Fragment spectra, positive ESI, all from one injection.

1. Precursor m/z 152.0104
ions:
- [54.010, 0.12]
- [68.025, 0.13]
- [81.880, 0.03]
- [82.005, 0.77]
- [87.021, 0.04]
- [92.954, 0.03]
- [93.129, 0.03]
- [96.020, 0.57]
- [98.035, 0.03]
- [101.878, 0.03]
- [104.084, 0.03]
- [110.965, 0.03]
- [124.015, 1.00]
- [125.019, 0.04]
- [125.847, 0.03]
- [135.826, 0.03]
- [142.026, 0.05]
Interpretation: Losses from the precursor: CO to 124.015. Tentative formulas, best first: C3H7NO4P+ (score 0.42, explains 61%). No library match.

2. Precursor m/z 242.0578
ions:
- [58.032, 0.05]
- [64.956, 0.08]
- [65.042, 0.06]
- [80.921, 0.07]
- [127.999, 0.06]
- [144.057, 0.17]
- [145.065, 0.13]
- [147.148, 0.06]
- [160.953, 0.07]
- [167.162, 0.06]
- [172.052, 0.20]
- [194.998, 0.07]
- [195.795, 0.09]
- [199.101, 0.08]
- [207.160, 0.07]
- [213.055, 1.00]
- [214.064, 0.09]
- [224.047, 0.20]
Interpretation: Losses from the precursor: H2O to 224.047. Tentative formulas, best first: C10H13NO4P+ (score 0.73, explains 53%); C9H12N3O3S+ (score 0.09, explains 53%). Top candidate: [M+H]+ of C10H12NO4P. If C10H13NO4P+: assigned ions: 224.047 C10H11NO3P+, 214.064 C9H13NO3P+, 145.065 C10H9O+. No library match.

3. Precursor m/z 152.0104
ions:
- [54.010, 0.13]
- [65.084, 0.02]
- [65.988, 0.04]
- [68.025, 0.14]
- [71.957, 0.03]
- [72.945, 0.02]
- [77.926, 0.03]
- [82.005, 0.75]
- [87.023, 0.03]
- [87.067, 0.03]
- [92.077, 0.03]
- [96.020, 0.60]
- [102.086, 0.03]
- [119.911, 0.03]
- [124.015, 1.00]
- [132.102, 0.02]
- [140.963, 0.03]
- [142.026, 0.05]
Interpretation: Losses from the precursor: CO to 124.015. Tentative formulas, best first: C3H7NO4P+ (score 0.41, explains 67%). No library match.

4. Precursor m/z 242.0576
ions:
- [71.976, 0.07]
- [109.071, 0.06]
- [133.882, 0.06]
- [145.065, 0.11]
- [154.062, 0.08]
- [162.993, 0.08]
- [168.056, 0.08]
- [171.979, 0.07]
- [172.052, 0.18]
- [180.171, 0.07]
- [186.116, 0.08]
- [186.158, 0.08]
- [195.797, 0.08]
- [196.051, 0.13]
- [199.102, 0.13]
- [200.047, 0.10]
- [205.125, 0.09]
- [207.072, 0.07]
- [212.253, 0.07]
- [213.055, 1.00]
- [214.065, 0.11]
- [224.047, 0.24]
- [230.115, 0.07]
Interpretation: Losses from the precursor: H2O to 224.047, CO to 214.065, C2H2O to 200.047, CH2O2 to 196.051. Tentative formulas, best first: C10H13NO4P+ (score 0.53, explains 62%); C11H13ClNO3+ (score 0.46, explains 63%). Top candidate: [M+H]+ of C10H12NO4P. If C10H13NO4P+: main product ions: 224.047 C10H11NO3P+, 200.047 C8H11NO3P+, 171.979 C5H3NO4P+, 145.065 C10H9O+. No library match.

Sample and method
Mass spectrometer: LTQ Orbitrap
This injection: material: polyphenol standard compound; extract: 75% methanol with 0.1% formic acid; run type: standard
Project: MSn study of polyphenol standards
Keywords: Reference compounds, Standards, Polyphenols, Flavonoids, MSn fragmentation, Spectral trees
Repository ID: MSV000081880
